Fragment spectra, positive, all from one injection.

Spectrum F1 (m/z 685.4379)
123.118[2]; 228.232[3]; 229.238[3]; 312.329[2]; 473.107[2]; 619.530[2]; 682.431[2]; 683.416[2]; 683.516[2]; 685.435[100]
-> The ion is C42H63NaO4P+. Another ion of the same compound would help confirm this. Eluted at 13.2 min.

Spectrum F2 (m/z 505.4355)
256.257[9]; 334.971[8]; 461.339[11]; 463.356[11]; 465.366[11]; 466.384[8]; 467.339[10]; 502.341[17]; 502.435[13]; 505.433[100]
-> Tentative composition C29H58N2NaO3+. This scan alone may not settle the call. Eluted at 14.2 min.

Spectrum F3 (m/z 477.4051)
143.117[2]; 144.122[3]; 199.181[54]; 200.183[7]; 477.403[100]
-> Peaks explained: 199.181 C11H23N2O+, 143.117 C7H15N2O+. Tentative composition C27H54N2NaO3+. Eluted at 13.8 min.

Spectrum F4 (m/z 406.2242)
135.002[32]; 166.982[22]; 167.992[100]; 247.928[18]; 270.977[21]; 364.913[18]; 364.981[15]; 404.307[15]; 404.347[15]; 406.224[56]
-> Tentative composition C22H32NO6+. Much of the strong signal is not assigned to this ion. Eluted at 14.1 min.

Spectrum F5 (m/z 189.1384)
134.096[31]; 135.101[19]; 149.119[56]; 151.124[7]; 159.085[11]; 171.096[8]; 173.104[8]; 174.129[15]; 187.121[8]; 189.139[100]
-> The ion is C12H17N2+. This scan alone may not settle the call. Eluted at 13.9 min.

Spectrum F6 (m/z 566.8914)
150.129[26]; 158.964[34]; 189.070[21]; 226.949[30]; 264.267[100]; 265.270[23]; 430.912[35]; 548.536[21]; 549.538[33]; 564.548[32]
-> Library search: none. No formula scored well. By mass alone: 150.129 C10H16N+. Eluted at 13.8 min.

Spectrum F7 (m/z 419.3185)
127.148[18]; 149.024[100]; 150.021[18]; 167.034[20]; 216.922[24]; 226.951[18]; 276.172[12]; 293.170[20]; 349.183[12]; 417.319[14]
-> C26H43O4+; most likely C26H42O4 as [M+H]+. No structure assigned. Eluted at 13.6 min.

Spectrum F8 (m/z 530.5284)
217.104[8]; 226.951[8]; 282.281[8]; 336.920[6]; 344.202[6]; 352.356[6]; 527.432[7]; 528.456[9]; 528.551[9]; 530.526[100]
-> Tentative composition C34H69NNaO+. Another ion of the same compound would help confirm this. Eluted at 13.8 min.

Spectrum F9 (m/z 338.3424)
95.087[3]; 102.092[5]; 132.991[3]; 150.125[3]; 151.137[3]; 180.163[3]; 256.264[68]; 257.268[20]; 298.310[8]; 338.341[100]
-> Likely N-cyclohexylhexadecanamide, CCCCCCCCCCCCCCCC(=O)NC1CCCCC1 or a close isomer (C22H43NO, [M+H]+). Eluted at 13.1 min.
Possible structures for C22H43NO [M+H]+ (probability): N-cyclohexylhexadecanamide, CCCCCCCCCCCCCCCC(=O)NC1CCCCC1 0.70; something else 0.30

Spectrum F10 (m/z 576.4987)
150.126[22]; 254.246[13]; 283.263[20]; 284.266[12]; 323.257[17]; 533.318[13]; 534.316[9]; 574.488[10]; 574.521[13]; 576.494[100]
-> Tentative composition C34H67NNaO4+. Another ion of the same compound would help confirm this. Eluted at 14.0 min.

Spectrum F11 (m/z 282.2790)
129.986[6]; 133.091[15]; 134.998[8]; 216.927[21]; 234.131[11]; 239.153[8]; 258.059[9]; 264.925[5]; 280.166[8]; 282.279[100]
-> Tentative composition C18H36NO+. This scan alone may not settle the call. Eluted at 13.8 min.

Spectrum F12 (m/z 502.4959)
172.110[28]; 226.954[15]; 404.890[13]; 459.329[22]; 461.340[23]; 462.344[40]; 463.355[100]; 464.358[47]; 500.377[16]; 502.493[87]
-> Tentative composition C32H65NNaO+. Another ion of the same compound would help confirm this. Much of the strong signal is not assigned to this ion. Eluted at 13.5 min.

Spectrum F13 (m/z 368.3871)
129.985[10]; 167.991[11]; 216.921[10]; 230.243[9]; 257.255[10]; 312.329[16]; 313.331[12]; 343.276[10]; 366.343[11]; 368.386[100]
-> Tentative composition C24H50NO+. This scan alone may not settle the call. Eluted at 14.2 min.

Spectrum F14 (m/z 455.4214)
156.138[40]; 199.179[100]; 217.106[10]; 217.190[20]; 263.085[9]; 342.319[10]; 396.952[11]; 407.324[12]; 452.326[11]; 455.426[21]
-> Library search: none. Formula candidates: C27H55N2O3+, score 0.20. Eluted at 13.8 min.

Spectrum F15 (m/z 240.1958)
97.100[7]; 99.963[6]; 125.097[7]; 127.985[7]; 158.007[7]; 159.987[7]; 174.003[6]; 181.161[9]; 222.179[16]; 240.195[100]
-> Tentative composition C14H26NO2+. This scan alone may not settle the call. Eluted at 13.2 min.

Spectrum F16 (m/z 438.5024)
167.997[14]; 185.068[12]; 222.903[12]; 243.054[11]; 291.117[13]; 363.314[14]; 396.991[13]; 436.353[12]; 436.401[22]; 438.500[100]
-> Tentative composition C30H64N+. This scan alone may not settle the call. Much of the strong signal is not assigned to this ion. Eluted at 14.3 min.

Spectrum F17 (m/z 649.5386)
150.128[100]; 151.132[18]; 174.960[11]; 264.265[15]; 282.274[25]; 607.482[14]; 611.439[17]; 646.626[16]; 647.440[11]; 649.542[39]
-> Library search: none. No formula scored well. By mass alone: 150.128 C10H16N+. Eluted at 14.3 min.

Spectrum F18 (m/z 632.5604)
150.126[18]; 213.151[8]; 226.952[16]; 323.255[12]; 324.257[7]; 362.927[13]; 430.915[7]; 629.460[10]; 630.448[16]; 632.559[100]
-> Tentative composition C38H75NNaO4+. Another ion of the same compound would help confirm this. Eluted at 14.2 min.

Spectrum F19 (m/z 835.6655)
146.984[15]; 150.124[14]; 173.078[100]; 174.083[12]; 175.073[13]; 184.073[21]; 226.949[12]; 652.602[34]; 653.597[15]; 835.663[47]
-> Tentative composition C49H92N2O6P+. This scan alone may not settle the call. Eluted at 13.2 min.

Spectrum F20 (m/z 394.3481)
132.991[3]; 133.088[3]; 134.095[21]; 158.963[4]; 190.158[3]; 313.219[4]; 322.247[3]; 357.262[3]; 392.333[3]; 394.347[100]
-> The ion is C28H44N+. This scan alone may not settle the call. Eluted at 13.9 min.

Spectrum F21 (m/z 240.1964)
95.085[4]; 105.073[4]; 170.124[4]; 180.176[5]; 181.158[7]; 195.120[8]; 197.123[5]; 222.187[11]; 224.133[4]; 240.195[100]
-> Tentative composition C14H26NO2+. Eluted at 13.8 min.

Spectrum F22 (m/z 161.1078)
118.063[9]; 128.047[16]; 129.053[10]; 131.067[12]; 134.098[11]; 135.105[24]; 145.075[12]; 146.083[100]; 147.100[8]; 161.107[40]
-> Tentative composition C10H13N2+. Eluted at 13.7 min.

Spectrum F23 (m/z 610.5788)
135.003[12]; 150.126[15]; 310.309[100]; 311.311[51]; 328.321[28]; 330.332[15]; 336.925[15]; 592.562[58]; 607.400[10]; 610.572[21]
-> C38H76NO4+; most likely C38H75NO4 as [M+H]+. No structure assigned. Class: Sphingolipids. Eluted at 14.2 min.

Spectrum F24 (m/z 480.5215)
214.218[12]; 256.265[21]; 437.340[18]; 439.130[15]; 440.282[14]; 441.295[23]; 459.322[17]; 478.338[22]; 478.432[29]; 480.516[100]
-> Tentative composition C32H66NO+. This scan alone may not settle the call. Eluted at 13.5 min.

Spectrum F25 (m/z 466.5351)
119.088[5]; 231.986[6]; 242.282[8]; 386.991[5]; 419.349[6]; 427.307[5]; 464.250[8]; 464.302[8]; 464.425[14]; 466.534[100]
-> Tentative composition C32H68N+. This scan alone may not settle the call. Eluted at 13.2 min.

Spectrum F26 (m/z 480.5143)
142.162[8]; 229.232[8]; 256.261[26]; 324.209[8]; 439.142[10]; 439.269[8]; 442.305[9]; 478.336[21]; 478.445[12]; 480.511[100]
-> Tentative composition C32H66NO+. Eluted at 13.5 min.

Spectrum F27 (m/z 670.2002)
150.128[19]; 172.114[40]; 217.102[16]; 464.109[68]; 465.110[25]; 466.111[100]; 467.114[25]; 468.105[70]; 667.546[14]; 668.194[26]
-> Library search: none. Formula candidates: C26H40NO17S+, score 0.13. By mass alone: 150.128 C10H16N+. Eluted at 13.1 min.

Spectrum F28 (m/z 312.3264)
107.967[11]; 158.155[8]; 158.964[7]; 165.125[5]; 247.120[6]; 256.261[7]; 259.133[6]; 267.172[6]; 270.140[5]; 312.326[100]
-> Tentative composition C20H42NO+. This scan alone may not settle the call. Eluted at 13.2 min.

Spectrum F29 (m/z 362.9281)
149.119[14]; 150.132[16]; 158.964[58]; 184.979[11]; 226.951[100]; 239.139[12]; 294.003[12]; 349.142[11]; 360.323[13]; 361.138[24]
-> Reads as inorganic or metal-containing ion. This scan alone may not settle the call. Eluted at 14.1 min.

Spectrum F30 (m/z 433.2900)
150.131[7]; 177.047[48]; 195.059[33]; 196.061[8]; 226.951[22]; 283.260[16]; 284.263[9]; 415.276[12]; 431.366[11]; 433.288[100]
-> C25H41N2O2S+; most likely C25H40N2O2S as [M+H]+. No structure assigned. Class: Benzothiazoles. This scan alone may not settle the call. Eluted at 13.3 min.
Possible structures for C25H40N2O2S [M+H]+ (probability): CCCCCCCCCCCCCCCC(=O)OCCNc1nc2ccccc2s1 (in silico) 0.11; something else 0.89

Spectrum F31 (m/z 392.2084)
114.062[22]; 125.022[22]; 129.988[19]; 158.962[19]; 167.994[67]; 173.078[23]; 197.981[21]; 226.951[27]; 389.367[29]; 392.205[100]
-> Tentative composition C22H34NOS2+. This scan alone may not settle the call. Much of the strong signal is not assigned to this ion. Eluted at 13.9 min.

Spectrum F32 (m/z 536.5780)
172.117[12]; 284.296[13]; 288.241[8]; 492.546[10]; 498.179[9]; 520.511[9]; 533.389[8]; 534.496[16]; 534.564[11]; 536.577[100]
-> Tentative composition C36H74NO+. This scan alone may not settle the call. Eluted at 13.9 min.

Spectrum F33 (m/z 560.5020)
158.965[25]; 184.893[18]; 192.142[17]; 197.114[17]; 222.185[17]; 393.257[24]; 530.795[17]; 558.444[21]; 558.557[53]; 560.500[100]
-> The ion is C34H67NNaO3+. Another ion of the same compound would help confirm this. Much of the strong signal is not assigned to this ion. Eluted at 13.2 min.

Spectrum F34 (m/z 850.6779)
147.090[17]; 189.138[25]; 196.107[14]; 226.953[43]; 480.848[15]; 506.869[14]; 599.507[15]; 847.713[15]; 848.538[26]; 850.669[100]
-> Tentative composition C48H93NNaO9+. Another ion of the same compound would help confirm this. Eluted at 13.4 min.

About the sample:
Species: Streptococcus mitis
MS platform: maXis
Material: biofilm extract
Data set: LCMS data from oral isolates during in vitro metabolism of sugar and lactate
Keywords: oral bacteria
